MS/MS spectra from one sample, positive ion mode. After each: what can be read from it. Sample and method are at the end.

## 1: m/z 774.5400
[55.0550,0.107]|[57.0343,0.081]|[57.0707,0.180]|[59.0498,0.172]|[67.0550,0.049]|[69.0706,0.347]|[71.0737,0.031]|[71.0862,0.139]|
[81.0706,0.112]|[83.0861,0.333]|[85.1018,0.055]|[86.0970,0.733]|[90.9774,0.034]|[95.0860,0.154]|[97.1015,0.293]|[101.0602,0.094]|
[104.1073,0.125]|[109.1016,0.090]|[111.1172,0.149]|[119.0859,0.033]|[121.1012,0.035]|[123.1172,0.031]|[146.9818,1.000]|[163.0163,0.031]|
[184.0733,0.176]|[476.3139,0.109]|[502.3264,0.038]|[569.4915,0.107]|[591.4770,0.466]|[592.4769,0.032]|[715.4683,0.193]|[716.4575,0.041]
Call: Precursor loses C3H9N to 715.4683. By mass alone: 111.1172 C8H15+, 109.1016 C8H13+, 104.1073 C5H14NO+, 101.0602 C5H9O2+, 97.1015 C7H13+, 95.0860 C7H11+, 86.0970 C5H12N+, 85.1018 C6H13+, 83.0861 C6H11+, 81.0706 C6H9+, 71.0862 C5H11+, 69.0706 C5H9+, 59.0498 C3H7O+. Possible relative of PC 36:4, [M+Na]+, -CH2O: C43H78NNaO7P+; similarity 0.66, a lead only. Retention 3619 s.

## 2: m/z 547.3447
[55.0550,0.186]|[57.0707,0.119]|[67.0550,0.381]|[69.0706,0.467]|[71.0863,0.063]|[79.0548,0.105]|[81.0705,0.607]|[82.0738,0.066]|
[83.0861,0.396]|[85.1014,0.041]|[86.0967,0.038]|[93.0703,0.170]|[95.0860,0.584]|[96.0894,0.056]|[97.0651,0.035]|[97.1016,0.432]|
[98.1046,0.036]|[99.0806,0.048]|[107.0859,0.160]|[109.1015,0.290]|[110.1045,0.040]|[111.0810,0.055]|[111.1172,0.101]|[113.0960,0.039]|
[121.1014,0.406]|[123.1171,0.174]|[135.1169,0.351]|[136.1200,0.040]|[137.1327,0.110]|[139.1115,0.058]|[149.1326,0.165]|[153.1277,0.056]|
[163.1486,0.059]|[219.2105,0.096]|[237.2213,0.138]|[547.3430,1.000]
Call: By mass alone: 163.1486 C12H19+, 153.1277 C10H17O+, 149.1326 C11H17+, 137.1327 C10H17+, 135.1169 C10H15+, 123.1171 C9H15+, 121.1014 C9H13+, 111.1172 C8H15+, 111.0810 C7H11O+, 109.1015 C8H13+, 107.0859 C8H11+, 99.0806 C6H11O+, 97.1016 C7H13+, 97.0651 C6H9O+, 95.0860 C7H11+, 93.0703 C7H9+, 86.0967 C5H12N+, 85.1014 C6H13+, 83.0861 C6H11+, 81.0705 C6H9+, 79.0548 C6H7+, 71.0863 C5H11+, 69.0706 C5H9+, 67.0550 C5H7+. Candidate ion formulas, none certain: C32H51O5S+ (85% of fragment height). Retention 3618 s.

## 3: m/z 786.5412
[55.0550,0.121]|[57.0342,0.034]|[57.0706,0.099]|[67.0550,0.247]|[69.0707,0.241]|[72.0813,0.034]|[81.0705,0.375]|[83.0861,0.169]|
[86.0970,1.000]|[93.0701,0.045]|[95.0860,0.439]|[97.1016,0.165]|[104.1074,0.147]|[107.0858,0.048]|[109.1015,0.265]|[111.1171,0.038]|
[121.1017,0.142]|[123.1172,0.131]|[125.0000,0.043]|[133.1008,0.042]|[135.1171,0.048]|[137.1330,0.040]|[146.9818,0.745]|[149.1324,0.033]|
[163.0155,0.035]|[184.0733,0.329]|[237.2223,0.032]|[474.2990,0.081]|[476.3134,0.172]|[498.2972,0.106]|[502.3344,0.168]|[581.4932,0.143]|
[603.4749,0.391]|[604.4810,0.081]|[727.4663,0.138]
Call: Best ion formula, uncertain: C44H78NNaO7P+. (p = 0.59). Retention 3626 s.
Fragment ions: 55.0550 C4H7+; 57.0706 C4H9+; 67.0550 C5H7+; 69.0707 C5H9+; 81.0705 C6H9+; 83.0861 C6H11+; 86.0970 C5H12N+; 93.0701 C7H9+; 95.0860 C7H11+; 97.1016 C7H13+; 104.1074 C5H14NO+; 107.0858 C8H11+; 109.1015 C8H13+; 121.1017 C9H13+; 123.1172 C9H15+; 133.1008 C10H13+; 135.1171 C10H15+; 146.9818 C2H5NaO4P+; 474.2990 C24H45NO6P+; 476.3134 C22H48NNaO6P+; 498.2972 C24H46NNaO6P+

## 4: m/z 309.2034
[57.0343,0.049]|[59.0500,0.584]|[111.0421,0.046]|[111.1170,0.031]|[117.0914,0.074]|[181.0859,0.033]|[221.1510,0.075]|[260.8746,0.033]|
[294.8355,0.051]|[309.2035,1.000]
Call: Tentatively 2,2,4-Trimethyl-1,3-pentadienol diisobutyrate, CC(C)C(=O)OCC(C)(C)C(OC(=O)C(C)C)C(C)C or a related isomer (C16H30O4, [M+Na]+). (p = 0.61). Retention 3626 s.
Fragment ions: 57.0343 C3H5O+; 59.0500 C3H7O+; 111.0421 C4H8NaO2+; 111.1170 C8H15+; 117.0914 C6H13O2+; 309.2035 C16H30NaO4+ precursor
Structure candidates for C16H30O4 [M+Na]+, most likely first: 2,2,4-Trimethyl-1,3-pentadienol diisobutyrate, CC(C)C(=O)OCC(C)(C)C(OC(=O)C(C)C)C(C)C (0.30); none of these (0.70)

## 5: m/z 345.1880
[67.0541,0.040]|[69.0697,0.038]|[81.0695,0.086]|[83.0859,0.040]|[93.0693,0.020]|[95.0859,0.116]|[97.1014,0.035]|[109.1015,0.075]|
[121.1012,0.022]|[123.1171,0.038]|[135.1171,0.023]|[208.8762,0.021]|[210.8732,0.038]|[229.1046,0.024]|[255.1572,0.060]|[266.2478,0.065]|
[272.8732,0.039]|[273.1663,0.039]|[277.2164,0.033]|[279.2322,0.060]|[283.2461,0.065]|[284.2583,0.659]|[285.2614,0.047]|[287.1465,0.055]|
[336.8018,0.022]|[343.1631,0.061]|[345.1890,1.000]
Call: By mass alone: 123.1171 C9H15+, 109.1015 C8H13+, 97.1014 C7H13+, 95.0859 C7H11+, 83.0859 C6H11+, 69.0697 C5H9+, 67.0541 C5H7+. Retention 3641 s.

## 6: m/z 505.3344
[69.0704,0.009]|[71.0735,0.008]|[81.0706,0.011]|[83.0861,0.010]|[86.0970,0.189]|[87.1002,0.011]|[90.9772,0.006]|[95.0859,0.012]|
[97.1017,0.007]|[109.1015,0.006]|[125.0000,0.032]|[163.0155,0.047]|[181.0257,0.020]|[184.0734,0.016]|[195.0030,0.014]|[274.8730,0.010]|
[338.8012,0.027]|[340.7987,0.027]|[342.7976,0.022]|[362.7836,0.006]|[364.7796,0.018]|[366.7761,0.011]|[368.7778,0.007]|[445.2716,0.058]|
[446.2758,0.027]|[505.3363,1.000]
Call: By mass alone: 95.0859 C7H11+, 86.0970 C5H12N+, 83.0861 C6H11+, 81.0706 C6H9+. Retention 3644 s.

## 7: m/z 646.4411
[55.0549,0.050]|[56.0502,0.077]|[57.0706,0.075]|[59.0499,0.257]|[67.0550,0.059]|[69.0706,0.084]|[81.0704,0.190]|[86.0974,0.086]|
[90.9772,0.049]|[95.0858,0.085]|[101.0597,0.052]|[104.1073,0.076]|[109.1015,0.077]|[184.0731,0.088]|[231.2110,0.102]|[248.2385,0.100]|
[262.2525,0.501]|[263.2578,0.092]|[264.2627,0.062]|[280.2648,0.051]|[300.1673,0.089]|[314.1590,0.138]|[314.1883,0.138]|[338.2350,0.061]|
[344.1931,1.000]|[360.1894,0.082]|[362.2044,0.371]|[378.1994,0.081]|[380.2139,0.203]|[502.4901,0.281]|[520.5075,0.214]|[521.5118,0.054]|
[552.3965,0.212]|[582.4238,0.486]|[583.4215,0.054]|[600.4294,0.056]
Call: By mass alone: 109.1015 C8H13+, 104.1073 C5H14NO+, 101.0597 C5H9O2+, 95.0858 C7H11+, 81.0704 C6H9+, 69.0706 C5H9+, 67.0550 C5H7+, 59.0499 C3H7O+, 57.0706 C4H9+, 56.0502 C3H6N+, 55.0549 C4H7+. Retention 3624 s.

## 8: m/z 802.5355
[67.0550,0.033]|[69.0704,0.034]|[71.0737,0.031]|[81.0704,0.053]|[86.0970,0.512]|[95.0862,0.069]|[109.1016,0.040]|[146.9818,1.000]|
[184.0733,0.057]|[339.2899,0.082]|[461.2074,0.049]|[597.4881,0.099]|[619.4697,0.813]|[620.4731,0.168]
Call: Best ion formula, uncertain: C44H78NNaO8P+. (p = 0.78). Retention 3616 s.
Fragment ions: 81.0704 C6H9+; 86.0970 C5H12N+; 95.0862 C7H11+; 146.9818 C2H5NaO4P+; 339.2899 C21H39O3+; 461.2074 C23H35NaO6P+

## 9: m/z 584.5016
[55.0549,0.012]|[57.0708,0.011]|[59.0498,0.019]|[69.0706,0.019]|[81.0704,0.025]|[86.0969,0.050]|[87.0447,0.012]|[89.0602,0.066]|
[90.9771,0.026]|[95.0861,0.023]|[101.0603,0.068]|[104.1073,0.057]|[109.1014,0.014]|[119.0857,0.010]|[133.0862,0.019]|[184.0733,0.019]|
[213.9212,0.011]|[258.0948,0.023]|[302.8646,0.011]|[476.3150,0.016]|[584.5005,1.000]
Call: By mass alone: 133.0862 C6H13O3+, 119.0857 C9H11+, 109.1014 C8H13+, 104.1073 C5H14NO+, 101.0603 C5H9O2+, 95.0861 C7H11+, 89.0602 C4H9O2+, 87.0447 C4H7O2+, 86.0969 C5H12N+, 81.0704 C6H9+, 69.0706 C5H9+, 59.0498 C3H7O+, 55.0549 C4H7+. Often a marker: 133.0862 (polyethylene glycol unit), 104.1073 (choline), 89.0602 (polyethylene glycol unit); isomers are possible. Retention 3616 s.

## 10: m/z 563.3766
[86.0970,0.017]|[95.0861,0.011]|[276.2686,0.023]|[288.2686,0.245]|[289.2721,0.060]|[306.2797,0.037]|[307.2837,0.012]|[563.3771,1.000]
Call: Ion formula C27H56NaO10+; adduct and structure open. This ion alone may not settle the call. Retention 3631 s.

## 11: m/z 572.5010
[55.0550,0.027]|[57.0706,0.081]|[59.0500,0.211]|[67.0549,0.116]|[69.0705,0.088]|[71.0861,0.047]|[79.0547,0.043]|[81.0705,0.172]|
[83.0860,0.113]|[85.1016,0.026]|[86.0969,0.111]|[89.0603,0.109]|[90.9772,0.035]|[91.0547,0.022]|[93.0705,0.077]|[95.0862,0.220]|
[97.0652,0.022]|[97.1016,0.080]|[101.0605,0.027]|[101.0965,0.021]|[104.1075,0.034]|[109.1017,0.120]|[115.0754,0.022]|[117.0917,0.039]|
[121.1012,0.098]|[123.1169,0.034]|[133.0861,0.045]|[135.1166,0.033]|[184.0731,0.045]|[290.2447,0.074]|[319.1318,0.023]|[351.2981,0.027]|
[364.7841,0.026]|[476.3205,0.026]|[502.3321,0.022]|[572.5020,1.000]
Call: C35H67NNaO3+; most likely C35H67NO3 as [M+Na]+. No structure assigned. (p = 0.77). Retention 3619 s.
Fragment ions: 55.0550 C4H7+; 57.0706 C4H9+; 59.0500 C3H7O+; 67.0549 C5H7+; 69.0705 C5H9+; 71.0861 C5H11+; 79.0547 C6H7+; 81.0705 C6H9+; 83.0860 C6H11+; 85.1016 C6H13+; 86.0969 C5H12N+; 91.0547 C7H7+; 93.0705 C7H9+; 95.0862 C7H11+; 97.0652 C6H9O+; 97.1016 C7H13+; 101.0605 C5H9O2+; 101.0965 C6H13O+; 104.1075 C5H14NO+; 109.1017 C8H13+; 115.0754 C6H11O2+; 117.0917 C6H13O2+; 121.1012 C9H13+; 123.1169 C9H15+; 135.1166 C10H15+; 572.5020 C35H67NNaO3+ precursor

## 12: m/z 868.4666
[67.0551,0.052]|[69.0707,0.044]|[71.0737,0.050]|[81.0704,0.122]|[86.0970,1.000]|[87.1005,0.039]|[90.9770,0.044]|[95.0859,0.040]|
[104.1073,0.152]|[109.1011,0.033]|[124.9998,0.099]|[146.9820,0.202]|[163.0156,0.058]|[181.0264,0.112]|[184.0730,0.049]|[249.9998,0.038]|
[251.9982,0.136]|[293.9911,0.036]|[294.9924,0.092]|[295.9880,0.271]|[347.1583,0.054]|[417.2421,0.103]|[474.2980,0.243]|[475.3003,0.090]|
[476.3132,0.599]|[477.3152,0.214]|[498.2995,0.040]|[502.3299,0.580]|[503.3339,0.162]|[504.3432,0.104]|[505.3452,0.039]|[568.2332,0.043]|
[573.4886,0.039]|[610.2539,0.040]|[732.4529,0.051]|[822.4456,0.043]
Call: By mass alone: 104.1073 C5H14NO+, 86.0970 C5H12N+, 81.0704 C6H9+. Often a marker: 104.1073 (choline); isomers are possible. Retention 3642 s.

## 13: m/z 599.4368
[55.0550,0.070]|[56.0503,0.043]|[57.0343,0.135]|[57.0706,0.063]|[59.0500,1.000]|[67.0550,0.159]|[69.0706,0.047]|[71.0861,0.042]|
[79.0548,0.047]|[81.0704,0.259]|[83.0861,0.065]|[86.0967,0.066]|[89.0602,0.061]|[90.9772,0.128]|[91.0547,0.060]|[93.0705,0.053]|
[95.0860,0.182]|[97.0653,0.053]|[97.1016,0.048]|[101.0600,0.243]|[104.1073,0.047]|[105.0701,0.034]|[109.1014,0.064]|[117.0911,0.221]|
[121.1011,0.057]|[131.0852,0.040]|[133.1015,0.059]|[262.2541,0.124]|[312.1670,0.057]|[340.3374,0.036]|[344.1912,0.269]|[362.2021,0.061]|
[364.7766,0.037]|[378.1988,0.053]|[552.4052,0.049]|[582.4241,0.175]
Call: Likely PPG (10), CC(O)COC(C)COC(C)COC(C)COC(C)COC(C)COC(C)COC(C)COC(C)COC(C)CO or a close isomer (C30H62O11, [M+H]+). (p = 0.87). Retention 3618 s.
Fragment ions: 55.0550 C4H7+; 57.0343 C3H5O+; 57.0706 C4H9+; 59.0500 C3H7O+; 67.0550 C5H7+; 69.0706 C5H9+; 71.0861 C5H11+; 79.0548 C6H7+; 81.0704 C6H9+; 83.0861 C6H11+; 89.0602 C4H9O2+; 91.0547 C7H7+; 93.0705 C7H9+; 95.0860 C7H11+; 97.0653 C6H9O+; 97.1016 C7H13+; 101.0600 C5H9O2+; 109.1014 C8H13+; 117.0911 C6H13O2+; 121.1011 C9H13+; 131.0852 C10H11+; 133.1015 C10H13+
Structure candidates for C30H62O11 [M+H]+, most likely first: PPG (10), CC(O)COC(C)COC(C)COC(C)COC(C)COC(C)COC(C)COC(C)COC(C)COC(C)CO (0.48); CC(O)COC(C)COC(C)COC(C)COC(C)COCC(C)OCC(C)OCC(C)OCC(C)OCC(C)O (0.11); none of these (0.41)

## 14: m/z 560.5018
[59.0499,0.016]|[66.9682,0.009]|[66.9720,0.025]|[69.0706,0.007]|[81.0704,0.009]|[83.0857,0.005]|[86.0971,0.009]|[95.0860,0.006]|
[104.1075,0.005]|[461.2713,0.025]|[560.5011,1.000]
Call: Ion formula C34H67NNaO3+; adduct and structure open. Class: Sphingolipids. This ion alone may not settle the call. (p = 0.98). Retention 3625 s.
Fragment ions: 59.0499 C3H7O+; 69.0706 C5H9+; 81.0704 C6H9+; 83.0857 C6H11+; 86.0971 C5H12N+; 95.0860 C7H11+; 104.1075 C5H14NO+; 560.5011 C34H67NNaO3+ precursor

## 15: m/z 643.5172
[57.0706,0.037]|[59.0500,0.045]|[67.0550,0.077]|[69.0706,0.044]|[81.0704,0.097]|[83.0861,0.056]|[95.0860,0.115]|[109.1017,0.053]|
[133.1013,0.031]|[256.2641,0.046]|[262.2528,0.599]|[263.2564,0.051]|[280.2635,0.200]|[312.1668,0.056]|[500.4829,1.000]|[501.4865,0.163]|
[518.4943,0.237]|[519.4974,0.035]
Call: Tentatively CCCCCCCCCC=CCCC=CC(O)C(COP(=O)(O)CCN)NC(=O)CCCCCCCCCCCCCCC or a related isomer (C36H71N2O5P, [M+H]+). (p = 0.52). Retention 3620 s.
Fragment ions: 59.0500 C3H7O+; 67.0550 C5H7+; 69.0706 C5H9+; 81.0704 C6H9+; 83.0861 C6H11+; 95.0860 C7H11+; 109.1017 C8H13+; 256.2641 C16H34NO+; 500.4829 C34H62NO+; 518.4943 C34H64NO2+
Structure candidates for C36H71N2O5P [M+H]+, most likely first: CCCCCCCCCC=CCCC=CC(O)C(COP(=O)(O)CCN)NC(=O)CCCCCCCCCCCCCCC (0.28); none of these (0.72)

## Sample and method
Organism or sample type: Bathymodiolus childressi
Mass spectrometer: Q Exactive
Preparation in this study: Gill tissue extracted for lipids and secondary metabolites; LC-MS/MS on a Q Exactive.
Material: gill tissue
Data set: Bathymodiolus comp
